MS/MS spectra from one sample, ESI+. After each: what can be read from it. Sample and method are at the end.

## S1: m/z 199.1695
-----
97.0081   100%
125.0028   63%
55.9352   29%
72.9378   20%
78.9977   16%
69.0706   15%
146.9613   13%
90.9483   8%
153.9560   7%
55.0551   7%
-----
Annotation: Best ion formula, uncertain: C12H23O2+. This spectrum alone may not be enough to confirm it. Much of the strong signal is not assigned to this ion. Elutes at 167 s.

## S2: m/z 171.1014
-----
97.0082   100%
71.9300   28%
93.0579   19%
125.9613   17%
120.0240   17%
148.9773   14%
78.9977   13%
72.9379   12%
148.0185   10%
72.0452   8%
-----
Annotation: Best ion formula, uncertain: C9H15O3+. This spectrum alone may not be enough to confirm it. Much of the strong signal is not assigned to this ion. Elutes at 181 s.

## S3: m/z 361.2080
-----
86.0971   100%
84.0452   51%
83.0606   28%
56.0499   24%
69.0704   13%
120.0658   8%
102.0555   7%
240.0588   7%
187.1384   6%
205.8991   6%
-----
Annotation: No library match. No confident formula. By mass alone: 120.0658 C4H10NO3+, 102.0555 C4H8NO2+, 86.0971 C5H12N+, 83.0606 C4H7N2+, 69.0704 C5H9+, 56.0499 C3H6N+. Elutes at 174 s.

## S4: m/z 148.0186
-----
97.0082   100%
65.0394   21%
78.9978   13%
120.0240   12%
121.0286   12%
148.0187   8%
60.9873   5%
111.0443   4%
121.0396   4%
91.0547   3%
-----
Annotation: Composition C11H2N+; not identified further. Possibly formed in the source. Elutes at 184 s.

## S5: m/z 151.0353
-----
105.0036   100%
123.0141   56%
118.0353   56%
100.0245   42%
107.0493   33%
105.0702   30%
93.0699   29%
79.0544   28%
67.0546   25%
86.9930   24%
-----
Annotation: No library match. No confident formula. By mass alone: 79.0544 C6H7+, 67.0546 C5H7+. Elutes at 186 s.

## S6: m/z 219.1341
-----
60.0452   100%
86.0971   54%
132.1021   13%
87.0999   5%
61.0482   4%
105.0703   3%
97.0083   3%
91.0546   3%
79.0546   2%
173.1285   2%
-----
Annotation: Tentatively Serylleucine, CC(C)CC(NC(=O)C(N)CO)C(=O)O or a related isomer (C9H18N2O4, [M+H]+). Class: Carboxylic acids and derivatives. (p = 0.63). Elutes at 184 s.
Assigned peaks: 60.0452 C2H6NO+ | 86.0971 C5H12N+ | 132.1021 C6H14NO2+ loss of C3H5NO2
Possible structures for C9H18N2O4 [M+H]+ (probability): Serylleucine, CC(C)CC(NC(=O)C(N)CO)C(=O)O, p=0.63 | Ser-Ile, CCC(C)C(NC(=O)C(N)CO)C(=O)O, p=0.05 | none of these, p=0.32

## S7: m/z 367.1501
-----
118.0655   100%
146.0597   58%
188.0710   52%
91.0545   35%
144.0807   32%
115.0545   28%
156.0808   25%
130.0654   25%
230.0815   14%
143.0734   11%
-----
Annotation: Tentatively 1-beta-D-Glucopyranosyl-L-tryptophan, NC(Cc1cn(C2OC(CO)C(O)C(O)C2O)c2ccccc12)C(=O)O or a related isomer (C17H22N2O7, [M+H]+). (p = 0.66). Elutes at 183 s.
Assigned peaks: 91.0545 C7H7+ | 115.0545 C9H7+ | 118.0655 C8H8N+ | 130.0654 C9H8N+ | 143.0734 C10H9N+• | 144.0807 C10H10N+ | 146.0597 C9H8NO+ | 156.0808 C11H10N+ | 188.0710 C11H10NO2+ | 230.0815 C13H12NO3+
Possible structures for C17H22N2O7 [M+H]+ (probability): 1-beta-D-Glucopyranosyl-L-tryptophan, NC(Cc1cn(C2OC(CO)C(O)C(O)C2O)c2ccccc12)C(=O)O, p=0.12 | Tryptophan 2-C-mannoside, NC(Cc1c(C2OC(CO)C(O)C(O)C2O)[nH]c2ccccc12)C(=O)O, p=0.07 | NC(Cc1c[nH]c2ccccc12)C(=O)OC1C(O)OC(CO)C(O)C1O, p=0.03 | none of these, p=0.78

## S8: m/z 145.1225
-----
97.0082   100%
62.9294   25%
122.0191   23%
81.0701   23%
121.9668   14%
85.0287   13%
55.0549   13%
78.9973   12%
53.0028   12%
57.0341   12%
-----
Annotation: Ion C8H17O2+, likely [M+H]+ of C8H16O2; structure open. Much of the strong signal is not assigned to this ion. Elutes at 188 s.

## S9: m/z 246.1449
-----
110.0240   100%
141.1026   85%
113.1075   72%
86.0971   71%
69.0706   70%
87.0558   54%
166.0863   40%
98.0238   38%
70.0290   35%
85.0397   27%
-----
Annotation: Tentatively Asn-Leu, CC(C)CC(NC(=O)C(N)CC(N)=O)C(=O)O or a related isomer (C10H19N3O4, [M+H]+). Class: Carboxylic acids and derivatives. (p = 0.60). Elutes at 189 s.
Assigned peaks: 69.0706 C5H9+ | 70.0290 C3H4NO+ | 85.0397 C3H5N2O+ | 86.0971 C5H12N+ | 87.0558 C3H7N2O+ | 98.0238 C4H4NO2+ | 110.0240 C5H4NO2+ | 113.1075 C6H13N2+ | 141.1026 C7H13N2O+ | 166.0863 C9H12NO2+ loss of CH8N2O2
Possible structures for C10H19N3O4 [M+H]+ (probability): Asn-Leu, CC(C)CC(NC(=O)C(N)CC(N)=O)C(=O)O, p=0.60 | Asparaginyl-Isoleucine, CCC(C)C(NC(=O)C(N)CC(N)=O)C(=O)O, p=0.04 | none of these, p=0.36

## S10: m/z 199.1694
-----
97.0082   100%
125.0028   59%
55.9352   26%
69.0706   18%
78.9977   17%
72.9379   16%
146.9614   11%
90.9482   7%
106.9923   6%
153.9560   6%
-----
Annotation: Best ion formula, uncertain: C12H23O2+. This spectrum alone may not be enough to confirm it. Much of the strong signal is not assigned to this ion. Elutes at 189 s.

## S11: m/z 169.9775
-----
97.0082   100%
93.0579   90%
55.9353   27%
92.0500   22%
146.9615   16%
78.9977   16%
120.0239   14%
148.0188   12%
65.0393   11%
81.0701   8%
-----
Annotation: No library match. No confident formula. Elutes at 186 s.

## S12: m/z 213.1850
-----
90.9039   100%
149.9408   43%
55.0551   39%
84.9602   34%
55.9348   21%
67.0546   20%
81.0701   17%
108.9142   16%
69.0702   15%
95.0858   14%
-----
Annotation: Ion C13H25O2+, likely [M+H]+ of C13H24O2; structure open. Much of the strong signal is not assigned to this ion. Elutes at 186 s.

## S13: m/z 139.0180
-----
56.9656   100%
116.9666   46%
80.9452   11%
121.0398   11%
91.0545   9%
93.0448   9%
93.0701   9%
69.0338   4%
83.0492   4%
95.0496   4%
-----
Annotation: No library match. No confident formula. By mass alone: 93.0448 C5H5N2+. Elutes at 187 s.

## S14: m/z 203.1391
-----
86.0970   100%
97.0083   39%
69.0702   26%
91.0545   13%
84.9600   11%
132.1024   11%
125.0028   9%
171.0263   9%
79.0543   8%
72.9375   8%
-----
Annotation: Ion C9H19N2O3+, likely [M+H]+ of C9H18N2O3; structure open. (p = 0.84). Elutes at 170 s.
Assigned peaks: 69.0702 C5H9+ | 79.0543 C6H7+ | 86.0970 C5H12N+ | 91.0545 C7H7+ | 132.1024 C6H14NO2+ loss of C3H5NO
Possible structures for C9H18N2O3 [M+H]+ (probability): Leu-ala, CC(C)CC(N)C(=O)NC(C)C(=O)O, p=0.13 | Ala-Ile, CCC(C)C(NC(=O)C(C)N)C(=O)O, p=0.07 | H-Beta-Ala-Leu-OH, CC(C)CC(NC(=O)CCN)C(=O)O, p=0.05 | Ala-Leu, CC(C)CC(NC(=O)C(C)N)C(=O)O, p=0.03 | none of these, p=0.72

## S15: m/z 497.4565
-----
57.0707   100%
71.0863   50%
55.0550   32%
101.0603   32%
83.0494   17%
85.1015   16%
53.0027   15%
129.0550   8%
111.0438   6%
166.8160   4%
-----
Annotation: Best ion formula, uncertain: C31H61O4+. Class: Fatty Acyls. (p = 0.81). Elutes at 193 s.
Assigned peaks: 53.0027 C3HO+ | 55.0550 C4H7+ | 57.0707 C4H9+ | 71.0863 C5H11+ | 83.0494 C5H7O+ | 85.1015 C6H13+ | 101.0603 C5H9O2+ | 111.0438 C6H7O2+ | 129.0550 C6H9O3+

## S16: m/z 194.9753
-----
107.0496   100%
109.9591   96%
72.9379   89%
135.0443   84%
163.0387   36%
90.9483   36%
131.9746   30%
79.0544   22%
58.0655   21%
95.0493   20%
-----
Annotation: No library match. No confident formula. Elutes at 184 s.

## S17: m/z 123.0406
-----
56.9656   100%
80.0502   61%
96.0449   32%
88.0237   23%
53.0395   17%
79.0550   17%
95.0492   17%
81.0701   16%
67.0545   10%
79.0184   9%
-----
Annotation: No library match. No confident formula. By mass alone: 67.0545 C5H7+. Elutes at 181 s.

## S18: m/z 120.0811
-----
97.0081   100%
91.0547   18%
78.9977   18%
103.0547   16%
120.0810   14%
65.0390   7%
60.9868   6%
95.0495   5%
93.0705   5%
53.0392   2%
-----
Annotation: Composition C8H10N+; not identified further. Much of the strong signal is not assigned to this ion. Elutes at 176 s.

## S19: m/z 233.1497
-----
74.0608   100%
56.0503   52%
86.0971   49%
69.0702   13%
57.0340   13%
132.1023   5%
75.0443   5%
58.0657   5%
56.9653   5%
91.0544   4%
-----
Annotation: Ion C10H21N2O4+, likely [M+H]+ of C10H20N2O4; structure open. Class: Carboxylic acids and derivatives. (p = 0.96). Elutes at 182 s.
Assigned peaks: 56.0503 C3H6N+ | 57.0340 C3H5O+ | 58.0657 C3H8N+ | 69.0702 C5H9+ | 74.0608 C3H8NO+ | 75.0443 C3H7O2+ | 86.0971 C5H12N+ | 91.0544 C7H7+ | 132.1023 C6H14NO2+
Possible structures for C10H20N2O4 [M+H]+ (probability): Threonylleucine, CC(C)CC(NC(=O)C(N)C(C)O)C(=O)O, p=0.30 | Thr-Ile, CCC(C)C(NC(=O)C(N)C(C)O)C(=O)O, p=0.10 | none of these, p=0.60

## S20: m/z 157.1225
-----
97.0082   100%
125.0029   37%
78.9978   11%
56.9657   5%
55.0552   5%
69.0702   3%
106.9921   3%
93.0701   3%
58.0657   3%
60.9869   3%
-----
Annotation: Best ion formula, uncertain: C9H17O2+. Much of the strong signal is not assigned to this ion. Elutes at 179 s.

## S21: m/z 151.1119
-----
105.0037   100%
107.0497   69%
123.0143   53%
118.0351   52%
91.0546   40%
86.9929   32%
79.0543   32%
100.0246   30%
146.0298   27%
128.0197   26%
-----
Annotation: Composition C10H15O+; not identified further. Much of the strong signal is not assigned to this ion. Elutes at 187 s.

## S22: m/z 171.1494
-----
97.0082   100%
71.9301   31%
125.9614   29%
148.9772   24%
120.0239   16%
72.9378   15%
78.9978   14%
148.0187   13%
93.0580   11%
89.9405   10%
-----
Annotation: Best ion formula, uncertain: C9H19N2O+. This spectrum alone may not be enough to confirm it. Much of the strong signal is not assigned to this ion. Elutes at 194 s.

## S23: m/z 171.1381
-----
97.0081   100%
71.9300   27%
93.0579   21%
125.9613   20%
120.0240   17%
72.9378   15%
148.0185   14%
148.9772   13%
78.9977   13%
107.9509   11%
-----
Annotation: Ion C10H19O2+, likely [M+H]+ of C10H18O2; structure open. Much of the strong signal is not assigned to this ion. Elutes at 190 s.

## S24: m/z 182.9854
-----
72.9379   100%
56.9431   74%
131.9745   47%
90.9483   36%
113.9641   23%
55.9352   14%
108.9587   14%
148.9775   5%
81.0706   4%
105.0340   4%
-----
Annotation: Reads as inorganic or metal-containing ion. (p = 0.80). Elutes at 182 s.

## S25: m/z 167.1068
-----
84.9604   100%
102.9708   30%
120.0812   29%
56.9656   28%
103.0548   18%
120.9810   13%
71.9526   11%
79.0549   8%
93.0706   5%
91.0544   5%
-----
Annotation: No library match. No confident formula. By mass alone: 120.0812 C8H10N+, 79.0549 C6H7+. Elutes at 188 s.

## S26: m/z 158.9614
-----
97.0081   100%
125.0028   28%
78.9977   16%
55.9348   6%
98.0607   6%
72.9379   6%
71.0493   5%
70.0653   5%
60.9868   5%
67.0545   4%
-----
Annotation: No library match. No confident formula. Elutes at 184 s.

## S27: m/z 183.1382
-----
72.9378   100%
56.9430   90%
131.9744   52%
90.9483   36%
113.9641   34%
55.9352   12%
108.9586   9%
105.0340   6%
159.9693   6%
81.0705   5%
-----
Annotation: Best ion formula, uncertain: C11H19O2+. This spectrum alone may not be enough to confirm it. Much of the strong signal is not assigned to this ion. Elutes at 187 s.

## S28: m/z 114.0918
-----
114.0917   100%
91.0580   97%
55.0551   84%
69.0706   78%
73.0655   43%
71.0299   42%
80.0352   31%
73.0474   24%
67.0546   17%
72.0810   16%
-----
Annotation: Composition C6H12NO+; not identified further. (p = 0.99). Elutes at 187 s.
Assigned peaks: 55.0551 C4H7+ loss of C2H5NO | 67.0546 C5H7+ loss of CH5NO | 69.0706 C5H9+ loss of CH3NO | 72.0810 C4H10N+ loss of C2H2O | 73.0655 C4H9O+ loss of C2H3N | 114.0917 C6H12NO+ (precursor)

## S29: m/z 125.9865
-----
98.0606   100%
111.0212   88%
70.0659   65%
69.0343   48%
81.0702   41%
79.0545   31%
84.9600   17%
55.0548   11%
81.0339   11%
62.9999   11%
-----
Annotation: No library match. No confident formula. Elutes at 167 s.

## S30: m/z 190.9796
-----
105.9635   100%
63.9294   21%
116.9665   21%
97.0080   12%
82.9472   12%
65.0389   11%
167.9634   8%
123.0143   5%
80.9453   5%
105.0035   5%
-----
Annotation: Reads as calcium adduct ion (CaC3H7N2O3S+). (p = 0.53). Elutes at 193 s.

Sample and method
Instrument: Thermo-Fisher Q-Orbitrap MS/MS
Preparation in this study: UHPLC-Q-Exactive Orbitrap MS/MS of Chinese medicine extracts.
Dataset: B metadata-massive datasets upload-2021-11-1
